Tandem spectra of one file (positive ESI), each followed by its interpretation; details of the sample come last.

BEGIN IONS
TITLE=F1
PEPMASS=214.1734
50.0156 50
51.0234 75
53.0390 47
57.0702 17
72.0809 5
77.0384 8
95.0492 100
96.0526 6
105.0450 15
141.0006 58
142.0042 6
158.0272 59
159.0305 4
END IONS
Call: No confident formula. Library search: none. RT 3.7 min.

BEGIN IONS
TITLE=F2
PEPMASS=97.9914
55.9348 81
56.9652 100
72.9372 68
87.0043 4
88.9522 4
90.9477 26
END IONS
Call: Reads as inorganic or metal-containing ion. RT 3.7 min.

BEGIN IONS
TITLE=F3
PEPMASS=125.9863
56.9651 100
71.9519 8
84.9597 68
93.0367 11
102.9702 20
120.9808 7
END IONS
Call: Reads as inorganic or metal-containing ion. RT 3.7 min.

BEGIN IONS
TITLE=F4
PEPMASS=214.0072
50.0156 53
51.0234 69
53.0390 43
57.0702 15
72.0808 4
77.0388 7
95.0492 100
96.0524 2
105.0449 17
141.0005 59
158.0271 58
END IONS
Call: No confident formula. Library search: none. RT 3.7 min.

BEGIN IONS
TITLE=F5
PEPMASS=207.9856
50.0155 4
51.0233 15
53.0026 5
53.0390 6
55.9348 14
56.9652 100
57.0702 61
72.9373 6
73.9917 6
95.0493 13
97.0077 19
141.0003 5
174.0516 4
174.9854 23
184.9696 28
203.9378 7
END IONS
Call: No confident formula. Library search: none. RT 3.7 min.

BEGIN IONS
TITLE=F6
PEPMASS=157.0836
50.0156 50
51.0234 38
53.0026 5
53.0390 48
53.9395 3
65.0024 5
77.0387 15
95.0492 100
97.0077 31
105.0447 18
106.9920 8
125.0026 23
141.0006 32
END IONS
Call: Tentative composition C6H14NaO3+. The call may need more than this one scan. RT 3.7 min.

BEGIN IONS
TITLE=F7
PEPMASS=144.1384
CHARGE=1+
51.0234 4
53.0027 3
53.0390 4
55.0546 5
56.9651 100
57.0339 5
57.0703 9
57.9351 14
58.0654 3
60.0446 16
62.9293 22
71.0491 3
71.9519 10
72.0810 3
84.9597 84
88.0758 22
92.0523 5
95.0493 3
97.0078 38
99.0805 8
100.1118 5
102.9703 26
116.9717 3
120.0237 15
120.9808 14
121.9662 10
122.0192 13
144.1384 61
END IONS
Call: Composition C8H18NO+; not identified further. This scan alone may not settle the call. Some main peaks are unassigned, so the spectrum may be mixed. RT 3.7 min.

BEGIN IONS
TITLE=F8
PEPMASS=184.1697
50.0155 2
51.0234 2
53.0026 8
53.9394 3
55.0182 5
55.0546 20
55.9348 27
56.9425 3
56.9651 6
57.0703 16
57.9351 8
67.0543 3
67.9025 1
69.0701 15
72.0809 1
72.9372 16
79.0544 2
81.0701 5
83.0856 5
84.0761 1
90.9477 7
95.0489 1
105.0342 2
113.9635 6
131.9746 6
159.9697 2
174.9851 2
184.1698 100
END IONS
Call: Composition C11H22NO+; not identified further. RT 3.7 min.

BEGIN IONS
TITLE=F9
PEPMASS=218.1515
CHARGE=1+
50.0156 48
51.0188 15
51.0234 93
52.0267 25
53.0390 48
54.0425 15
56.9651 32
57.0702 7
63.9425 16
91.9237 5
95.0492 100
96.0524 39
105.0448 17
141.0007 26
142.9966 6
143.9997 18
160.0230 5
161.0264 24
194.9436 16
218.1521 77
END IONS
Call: By mass alone: 95.0492 C6H7O+, 57.0702 C4H9+, 53.0390 C4H5+, 51.0234 C4H3+. No confident formula. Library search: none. RT 3.7 min.

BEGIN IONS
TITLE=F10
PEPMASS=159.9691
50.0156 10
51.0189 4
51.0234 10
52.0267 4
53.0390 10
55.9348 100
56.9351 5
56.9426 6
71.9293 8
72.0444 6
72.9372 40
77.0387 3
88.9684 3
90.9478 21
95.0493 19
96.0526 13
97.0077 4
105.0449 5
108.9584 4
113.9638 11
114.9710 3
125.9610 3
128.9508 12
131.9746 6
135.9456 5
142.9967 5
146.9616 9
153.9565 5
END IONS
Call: Reads as iron adduct ion (FeC3H6NO3+). RT 3.8 min.

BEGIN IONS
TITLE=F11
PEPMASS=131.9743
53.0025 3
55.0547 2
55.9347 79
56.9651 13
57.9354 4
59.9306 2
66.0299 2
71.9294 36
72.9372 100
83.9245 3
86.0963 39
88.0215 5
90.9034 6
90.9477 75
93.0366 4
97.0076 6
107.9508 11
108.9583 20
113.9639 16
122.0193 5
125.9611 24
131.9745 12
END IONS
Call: Reads as inorganic or metal-containing ion. RT 3.8 min.

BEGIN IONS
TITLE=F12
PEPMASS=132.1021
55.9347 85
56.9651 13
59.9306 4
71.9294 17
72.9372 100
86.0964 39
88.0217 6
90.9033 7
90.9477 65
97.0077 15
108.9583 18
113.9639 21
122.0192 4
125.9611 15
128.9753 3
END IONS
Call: Composition C6H14NO2+; not identified further. Some main peaks are unassigned, so the spectrum may be mixed. RT 3.8 min.

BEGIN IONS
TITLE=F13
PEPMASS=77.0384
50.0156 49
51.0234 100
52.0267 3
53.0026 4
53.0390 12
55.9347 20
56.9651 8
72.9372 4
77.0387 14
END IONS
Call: [M+H-H2O]+ of C6H6O; best candidate, uncertain: Phenol, Oc1ccccc1. RT 3.8 min.
Assigned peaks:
  50.0156: C4H2+•
  51.0234: C4H3+ (loss of C2H2)
  77.0387: C6H5+ precursor
Ranked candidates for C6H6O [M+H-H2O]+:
  Phenol, Oc1ccccc1 0.68
  other 0.32

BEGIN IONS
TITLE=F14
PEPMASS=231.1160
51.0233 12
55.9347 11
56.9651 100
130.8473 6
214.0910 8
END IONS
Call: Reads as inorganic or metal-containing ion. This scan alone may not settle the call. RT 3.8 min.

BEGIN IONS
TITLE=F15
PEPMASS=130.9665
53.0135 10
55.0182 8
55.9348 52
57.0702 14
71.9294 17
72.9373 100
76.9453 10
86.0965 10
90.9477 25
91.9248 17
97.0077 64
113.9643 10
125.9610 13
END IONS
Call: Reads as inorganic or metal-containing ion. RT 3.8 min.

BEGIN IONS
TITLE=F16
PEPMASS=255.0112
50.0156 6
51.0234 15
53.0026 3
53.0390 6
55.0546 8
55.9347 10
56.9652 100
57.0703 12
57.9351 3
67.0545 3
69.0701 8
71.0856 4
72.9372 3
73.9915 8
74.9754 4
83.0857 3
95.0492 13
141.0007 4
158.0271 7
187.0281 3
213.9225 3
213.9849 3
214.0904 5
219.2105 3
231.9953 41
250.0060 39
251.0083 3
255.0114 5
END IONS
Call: By mass alone: 53.0390 C4H5+, 51.0234 C4H3+. No confident formula. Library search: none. RT 3.8 min.

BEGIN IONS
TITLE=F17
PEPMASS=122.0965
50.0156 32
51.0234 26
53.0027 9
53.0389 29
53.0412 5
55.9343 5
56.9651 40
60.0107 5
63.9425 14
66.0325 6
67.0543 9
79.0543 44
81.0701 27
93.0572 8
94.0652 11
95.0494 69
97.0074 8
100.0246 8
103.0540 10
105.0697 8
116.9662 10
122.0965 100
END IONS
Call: Composition C8H12N+; not identified further. RT 3.8 min.
Assigned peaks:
  50.0156: C4H2+•
  51.0234: C4H3+ (loss of C4H9N)
  53.0389: C4H5+ (loss of C4H7N)
  67.0543: C5H7+ (loss of C3H5N)
  79.0543: C6H7+ (loss of C2H5N)
  81.0701: C6H9+ (loss of C2H3N)
  93.0572: C6H7N+•
  94.0652: C6H8N+ (loss of C2H4)
  105.0697: C8H9+ (loss of NH3)
  122.0965: C8H12N+ precursor

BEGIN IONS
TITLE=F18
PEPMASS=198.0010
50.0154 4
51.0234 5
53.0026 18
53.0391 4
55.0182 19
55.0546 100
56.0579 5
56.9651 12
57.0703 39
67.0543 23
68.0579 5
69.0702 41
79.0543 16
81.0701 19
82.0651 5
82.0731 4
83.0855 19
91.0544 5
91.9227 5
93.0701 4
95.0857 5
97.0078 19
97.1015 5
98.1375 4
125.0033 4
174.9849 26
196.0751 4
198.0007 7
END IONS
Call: No confident formula. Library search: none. RT 3.8 min.

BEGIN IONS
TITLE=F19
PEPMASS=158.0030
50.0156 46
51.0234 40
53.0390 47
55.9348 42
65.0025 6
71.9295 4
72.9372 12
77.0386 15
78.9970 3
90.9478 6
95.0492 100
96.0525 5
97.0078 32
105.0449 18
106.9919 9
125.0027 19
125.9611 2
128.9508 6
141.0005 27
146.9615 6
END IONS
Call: No confident formula. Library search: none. RT 3.8 min.

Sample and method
Species: Homo sapiens
Acquired on: Q Exactive
Clinical group: first episode psychosis
Material: plasma
Title: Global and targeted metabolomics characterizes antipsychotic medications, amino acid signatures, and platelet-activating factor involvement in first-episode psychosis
